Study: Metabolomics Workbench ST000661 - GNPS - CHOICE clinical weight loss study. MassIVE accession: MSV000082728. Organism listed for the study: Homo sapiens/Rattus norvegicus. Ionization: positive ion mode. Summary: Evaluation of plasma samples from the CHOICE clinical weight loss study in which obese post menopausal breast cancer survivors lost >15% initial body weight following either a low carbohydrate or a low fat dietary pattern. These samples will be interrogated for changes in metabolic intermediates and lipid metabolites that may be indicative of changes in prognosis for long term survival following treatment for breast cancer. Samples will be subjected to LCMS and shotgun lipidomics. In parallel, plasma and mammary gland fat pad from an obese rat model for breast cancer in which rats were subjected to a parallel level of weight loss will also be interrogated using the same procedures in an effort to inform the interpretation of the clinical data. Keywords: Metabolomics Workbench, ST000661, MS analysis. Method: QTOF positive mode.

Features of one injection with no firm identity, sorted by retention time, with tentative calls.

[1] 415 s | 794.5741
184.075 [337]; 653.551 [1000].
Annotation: Best ion formula, uncertain: C45H81NO8P+. Class: Glycerophospholipids. Estimated probability 0.82.
Peak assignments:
- 184.075 C5H15NO4P+
- 653.551 C43H73O4+

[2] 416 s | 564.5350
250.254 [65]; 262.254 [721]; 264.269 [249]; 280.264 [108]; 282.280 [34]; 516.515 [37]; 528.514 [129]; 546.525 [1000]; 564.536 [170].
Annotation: Tentatively the lipid Cer 36:2;O2 (C36H69NO3, [M+H]+). Estimated probability 0.58.
Peak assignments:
- 250.254 C17H32N+
- 262.254 C18H32N+
- 264.269 C18H34N+
- 280.264 C18H34NO+
- 528.514 C36H66NO+
- 546.525 C36H68NO2+
- 564.536 C36H70NO3+ (precursor)

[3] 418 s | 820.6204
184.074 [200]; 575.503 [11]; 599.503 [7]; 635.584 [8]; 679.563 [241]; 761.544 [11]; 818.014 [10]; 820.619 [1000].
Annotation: Likely formula C48H86NO7P ([M+H]+, ion C48H87NO7P+). Estimated probability 0.79.
Peak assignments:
- 184.074 C5H15NO4P+
- 575.503 C37H67O4+
- 679.563 C38H80O7P+
- 820.619 C48H87NO7P+ (precursor)

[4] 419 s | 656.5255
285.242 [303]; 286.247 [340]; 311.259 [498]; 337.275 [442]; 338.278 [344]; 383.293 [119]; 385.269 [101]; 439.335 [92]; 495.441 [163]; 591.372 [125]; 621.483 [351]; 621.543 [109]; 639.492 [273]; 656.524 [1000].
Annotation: Likely formula C41H66O5 ([M+NH4]+, ion C41H70NO5+).

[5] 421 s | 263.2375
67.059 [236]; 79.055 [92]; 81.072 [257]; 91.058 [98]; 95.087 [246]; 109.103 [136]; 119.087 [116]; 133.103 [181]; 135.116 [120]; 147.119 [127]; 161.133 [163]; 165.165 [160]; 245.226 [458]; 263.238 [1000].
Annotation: By mass alone: 165.165 C12H21+, 161.133 C12H17+, 79.055 C6H7+.

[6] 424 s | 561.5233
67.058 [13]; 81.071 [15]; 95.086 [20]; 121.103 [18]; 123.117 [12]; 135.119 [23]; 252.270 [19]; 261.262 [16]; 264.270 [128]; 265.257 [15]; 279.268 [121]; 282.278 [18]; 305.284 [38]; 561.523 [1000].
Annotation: By mass alone: 123.117 C9H15+, 95.086 C7H11+.

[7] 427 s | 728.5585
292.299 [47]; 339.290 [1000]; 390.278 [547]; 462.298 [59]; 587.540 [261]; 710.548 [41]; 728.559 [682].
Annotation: Tentatively the lipid PE O-36:3 (C41H78NO7P, [M+H]+). Estimated probability 0.56.
Peak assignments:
- 292.299 C20H38N+
- 339.290 C21H39O3+
- 390.278 C20H41NO4P+
- 462.298 C23H45NO6P+
- 587.540 C39H71O3+
- 710.548 C41H77NO6P+
- 728.559 C41H79NO7P+ (precursor)

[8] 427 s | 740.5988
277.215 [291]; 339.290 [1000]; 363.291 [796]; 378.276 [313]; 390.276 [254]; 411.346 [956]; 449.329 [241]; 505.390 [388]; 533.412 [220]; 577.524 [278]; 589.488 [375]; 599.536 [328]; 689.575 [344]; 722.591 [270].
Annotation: Neutral losses: H2O to 722.591.

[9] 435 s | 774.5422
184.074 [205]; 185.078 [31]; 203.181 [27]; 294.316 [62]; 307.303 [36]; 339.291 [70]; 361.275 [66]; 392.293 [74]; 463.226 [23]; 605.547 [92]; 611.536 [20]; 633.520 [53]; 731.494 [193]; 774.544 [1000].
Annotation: Best ion formula, uncertain: C43H78NNaO7P+. This scan alone may not settle the call. Estimated probability 0.72.
Peak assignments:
- 294.316 C20H40N+
- 339.291 C21H39O3+
- 361.275 C23H37O3+
- 605.547 C37H74NaO4+
- 633.520 C41H70NaO3+
- 774.544 C43H78NNaO7P+ (precursor)

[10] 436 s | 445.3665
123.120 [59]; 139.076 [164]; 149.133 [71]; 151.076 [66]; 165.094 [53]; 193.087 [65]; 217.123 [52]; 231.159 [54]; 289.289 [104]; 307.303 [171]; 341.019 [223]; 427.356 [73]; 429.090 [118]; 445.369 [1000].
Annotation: Ion formula C29H49O3+; adduct and structure open. This scan alone may not settle the call.

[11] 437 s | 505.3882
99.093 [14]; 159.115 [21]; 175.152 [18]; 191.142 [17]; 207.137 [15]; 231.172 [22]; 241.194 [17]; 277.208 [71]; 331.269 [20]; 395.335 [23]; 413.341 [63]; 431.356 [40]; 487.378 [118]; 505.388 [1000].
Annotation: Best ion formula, uncertain: C31H53O5+.

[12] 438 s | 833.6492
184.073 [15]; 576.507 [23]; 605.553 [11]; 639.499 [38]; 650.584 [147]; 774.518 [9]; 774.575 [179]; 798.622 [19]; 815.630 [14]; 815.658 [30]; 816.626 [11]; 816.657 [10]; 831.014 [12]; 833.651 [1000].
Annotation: Likely the lipid SM 42:3;O2 (C47H91N2O6P, [M+Na]+). Estimated probability 0.89.
Peak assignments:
- 774.575 C44H82NNaO6P+
- 816.626 C47H88NNaO6P+
- 833.651 C47H91N2NaO6P+ (precursor)

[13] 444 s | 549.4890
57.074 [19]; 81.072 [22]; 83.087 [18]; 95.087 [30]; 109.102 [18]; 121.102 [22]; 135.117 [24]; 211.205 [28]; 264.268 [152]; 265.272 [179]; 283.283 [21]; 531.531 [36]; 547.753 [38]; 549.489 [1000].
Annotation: Best ion formula, uncertain: C35H65O4+. Another ion of the same compound would help confirm this.

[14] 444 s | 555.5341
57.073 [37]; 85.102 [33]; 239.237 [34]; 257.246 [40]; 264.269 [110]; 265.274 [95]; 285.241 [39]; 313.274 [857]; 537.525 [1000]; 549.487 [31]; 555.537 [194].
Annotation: Ranked ion formulas (unconfirmed): C35H71O4+ 0.96. The first would be C35H70O4 as [M+H]+. If C35H71O4+: assigned ions: 537.525 C35H69O3+, 313.274 C19H37O3+. Neutral losses: H2O to 537.525.

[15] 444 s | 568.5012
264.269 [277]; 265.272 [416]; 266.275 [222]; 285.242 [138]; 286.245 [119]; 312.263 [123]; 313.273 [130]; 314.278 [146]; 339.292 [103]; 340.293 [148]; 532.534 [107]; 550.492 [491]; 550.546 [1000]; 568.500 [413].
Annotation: Ion formula C35H67O5+; adduct and structure open. What was isolated is the M+1 isotope of that ion.
